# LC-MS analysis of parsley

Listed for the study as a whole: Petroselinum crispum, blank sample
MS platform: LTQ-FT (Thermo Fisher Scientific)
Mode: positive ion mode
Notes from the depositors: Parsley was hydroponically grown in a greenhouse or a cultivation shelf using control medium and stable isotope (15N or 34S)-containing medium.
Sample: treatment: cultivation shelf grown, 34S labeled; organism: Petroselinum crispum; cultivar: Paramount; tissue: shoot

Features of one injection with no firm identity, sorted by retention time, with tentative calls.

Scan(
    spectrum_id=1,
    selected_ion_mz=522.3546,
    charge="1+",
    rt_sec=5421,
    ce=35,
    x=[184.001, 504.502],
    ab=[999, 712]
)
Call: Tentative composition C26H53NO7P+. A better scan would help confirm this.
Fragment ions: 184.001: C3H7NO6P+

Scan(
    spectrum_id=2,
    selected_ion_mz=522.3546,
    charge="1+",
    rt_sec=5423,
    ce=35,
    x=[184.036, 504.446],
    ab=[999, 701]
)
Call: Tentative composition C26H53NO7P+. A better scan would help confirm this.
Fragment ions: 184.036: C4H11NO5P+

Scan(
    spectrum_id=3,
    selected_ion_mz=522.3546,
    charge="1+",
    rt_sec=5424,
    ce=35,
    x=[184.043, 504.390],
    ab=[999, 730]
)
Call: Tentative composition C26H53NO7P+. A better scan would help confirm this.

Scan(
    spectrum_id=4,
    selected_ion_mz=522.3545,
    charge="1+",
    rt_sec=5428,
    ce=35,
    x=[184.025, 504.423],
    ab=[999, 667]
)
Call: Tentative composition C26H53NO7P+. A better scan would help confirm this.

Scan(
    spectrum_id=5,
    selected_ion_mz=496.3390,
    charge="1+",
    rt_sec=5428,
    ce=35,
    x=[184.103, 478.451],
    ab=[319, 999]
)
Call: Tentative composition C24H51NO7P+. A better scan would help confirm this. Much of the strong signal is not assigned to this ion.

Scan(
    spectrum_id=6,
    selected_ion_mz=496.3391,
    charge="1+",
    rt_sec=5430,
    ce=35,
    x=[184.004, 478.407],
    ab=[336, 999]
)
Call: Tentative composition C24H51NO7P+. A better scan would help confirm this. Much of the strong signal is not assigned to this ion.

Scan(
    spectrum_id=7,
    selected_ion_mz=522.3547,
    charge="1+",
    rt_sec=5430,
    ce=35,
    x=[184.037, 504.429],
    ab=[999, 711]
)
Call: Tentative composition C26H53NO7P+. A better scan would help confirm this.
Fragment ions: 184.037: C4H11NO5P+

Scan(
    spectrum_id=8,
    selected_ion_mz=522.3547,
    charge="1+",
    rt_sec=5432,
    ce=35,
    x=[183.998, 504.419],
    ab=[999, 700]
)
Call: Tentative composition C26H53NO7P+. A better scan would help confirm this. Much of the strong signal is not assigned to this ion.

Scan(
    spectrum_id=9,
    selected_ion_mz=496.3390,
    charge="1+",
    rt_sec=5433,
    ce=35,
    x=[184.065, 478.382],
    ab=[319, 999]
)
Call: Tentative composition C24H51NO7P+. A better scan would help confirm this. Much of the strong signal is not assigned to this ion.

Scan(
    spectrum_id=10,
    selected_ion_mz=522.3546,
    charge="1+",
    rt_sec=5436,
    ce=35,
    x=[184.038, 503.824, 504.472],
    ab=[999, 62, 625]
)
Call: Tentative composition C26H53NO7P+.

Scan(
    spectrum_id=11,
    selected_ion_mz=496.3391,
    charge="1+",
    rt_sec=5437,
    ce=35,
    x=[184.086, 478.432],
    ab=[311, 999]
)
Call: Tentative composition C24H51NO7P+. A better scan would help confirm this. Much of the strong signal is not assigned to this ion.

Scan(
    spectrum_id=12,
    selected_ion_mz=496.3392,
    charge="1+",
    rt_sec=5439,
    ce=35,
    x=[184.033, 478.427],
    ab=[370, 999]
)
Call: Tentative composition C24H51NO7P+. A better scan would help confirm this. Much of the strong signal is not assigned to this ion.

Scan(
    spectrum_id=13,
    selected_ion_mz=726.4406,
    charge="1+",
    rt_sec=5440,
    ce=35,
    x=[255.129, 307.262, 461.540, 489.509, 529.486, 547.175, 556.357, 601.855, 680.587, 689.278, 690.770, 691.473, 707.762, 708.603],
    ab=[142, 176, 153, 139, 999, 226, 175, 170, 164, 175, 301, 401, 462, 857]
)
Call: Tentative composition C38H64NO12+. Another ion of the same compound would help confirm this. Much of the strong signal is not assigned to this ion.

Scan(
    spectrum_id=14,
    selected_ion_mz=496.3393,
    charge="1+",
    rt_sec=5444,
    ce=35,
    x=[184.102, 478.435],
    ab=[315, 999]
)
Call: Tentative composition C24H51NO7P+. A better scan would help confirm this. Much of the strong signal is not assigned to this ion.

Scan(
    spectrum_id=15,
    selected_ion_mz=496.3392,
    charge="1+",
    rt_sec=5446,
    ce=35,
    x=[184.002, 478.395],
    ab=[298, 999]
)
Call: Tentative composition C24H51NO7P+. Much of the strong signal is not assigned to this ion.

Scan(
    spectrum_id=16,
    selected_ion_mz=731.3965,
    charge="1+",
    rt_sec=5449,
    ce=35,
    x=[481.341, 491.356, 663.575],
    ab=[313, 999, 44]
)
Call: Tentative composition C38H60NaO12+. A better scan would help confirm this.

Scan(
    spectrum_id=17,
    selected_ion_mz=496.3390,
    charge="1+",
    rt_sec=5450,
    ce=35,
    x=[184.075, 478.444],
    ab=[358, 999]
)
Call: Tentative composition C24H51NO7P+. Much of the strong signal is not assigned to this ion.

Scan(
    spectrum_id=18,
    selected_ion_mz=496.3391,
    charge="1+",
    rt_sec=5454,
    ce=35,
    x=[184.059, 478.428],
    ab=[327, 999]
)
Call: Tentative composition C24H51NO7P+. A better scan would help confirm this. Much of the strong signal is not assigned to this ion.

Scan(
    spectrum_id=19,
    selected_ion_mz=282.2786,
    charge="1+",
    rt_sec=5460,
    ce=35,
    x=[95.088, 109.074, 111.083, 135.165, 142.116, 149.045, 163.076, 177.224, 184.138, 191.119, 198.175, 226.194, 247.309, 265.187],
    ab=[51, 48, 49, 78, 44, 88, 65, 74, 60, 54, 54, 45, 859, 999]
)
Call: Tentative composition C18H36NO+. A better scan would help confirm this. Much of the strong signal is not assigned to this ion.

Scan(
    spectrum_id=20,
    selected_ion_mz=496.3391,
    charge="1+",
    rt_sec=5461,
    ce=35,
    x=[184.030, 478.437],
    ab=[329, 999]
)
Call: Tentative composition C24H51NO7P+. A better scan would help confirm this. Much of the strong signal is not assigned to this ion.

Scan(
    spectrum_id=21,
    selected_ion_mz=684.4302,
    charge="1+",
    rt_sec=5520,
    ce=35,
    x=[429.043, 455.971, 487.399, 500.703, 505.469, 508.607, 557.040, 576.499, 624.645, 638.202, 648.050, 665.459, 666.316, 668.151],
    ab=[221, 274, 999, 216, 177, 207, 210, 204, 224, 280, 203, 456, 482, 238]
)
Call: Tentative composition C36H62NO11+. Another ion of the same compound would help confirm this. Much of the strong signal is not assigned to this ion.

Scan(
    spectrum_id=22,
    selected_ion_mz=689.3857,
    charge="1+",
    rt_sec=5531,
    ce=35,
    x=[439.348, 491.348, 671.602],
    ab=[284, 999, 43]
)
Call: Tentative composition C36H58NaO11+. A better scan would help confirm this.
Fragment ions: 491.348: C31H48NaO3+

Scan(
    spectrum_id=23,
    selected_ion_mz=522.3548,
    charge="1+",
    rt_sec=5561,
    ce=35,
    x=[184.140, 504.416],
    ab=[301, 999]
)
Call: Tentative composition C26H53NO7P+. A better scan would help confirm this. Much of the strong signal is not assigned to this ion.

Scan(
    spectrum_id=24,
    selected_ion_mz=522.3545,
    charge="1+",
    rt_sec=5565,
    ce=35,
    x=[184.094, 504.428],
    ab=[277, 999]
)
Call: Tentative composition C26H53NO7P+. A better scan would help confirm this. Much of the strong signal is not assigned to this ion.

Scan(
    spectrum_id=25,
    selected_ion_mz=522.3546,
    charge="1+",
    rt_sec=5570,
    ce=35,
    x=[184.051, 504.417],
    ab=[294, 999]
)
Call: Tentative composition C26H53NO7P+. A better scan would help confirm this. Much of the strong signal is not assigned to this ion.

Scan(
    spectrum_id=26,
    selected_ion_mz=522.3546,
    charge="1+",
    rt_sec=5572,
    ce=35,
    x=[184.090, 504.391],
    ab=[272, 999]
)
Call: Tentative composition C26H53NO7P+. A better scan would help confirm this. Much of the strong signal is not assigned to this ion.

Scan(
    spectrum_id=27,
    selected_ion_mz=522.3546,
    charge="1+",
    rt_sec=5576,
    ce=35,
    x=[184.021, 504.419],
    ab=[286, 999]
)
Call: Tentative composition C26H53NO7P+. A better scan would help confirm this. Much of the strong signal is not assigned to this ion.

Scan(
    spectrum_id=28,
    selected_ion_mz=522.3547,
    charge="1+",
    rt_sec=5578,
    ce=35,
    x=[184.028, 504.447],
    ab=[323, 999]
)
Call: Tentative composition C26H53NO7P+. A better scan would help confirm this. Much of the strong signal is not assigned to this ion.

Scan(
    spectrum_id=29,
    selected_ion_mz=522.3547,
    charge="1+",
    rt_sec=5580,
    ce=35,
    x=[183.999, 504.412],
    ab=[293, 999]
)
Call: Tentative composition C26H53NO7P+. A better scan would help confirm this. Much of the strong signal is not assigned to this ion.
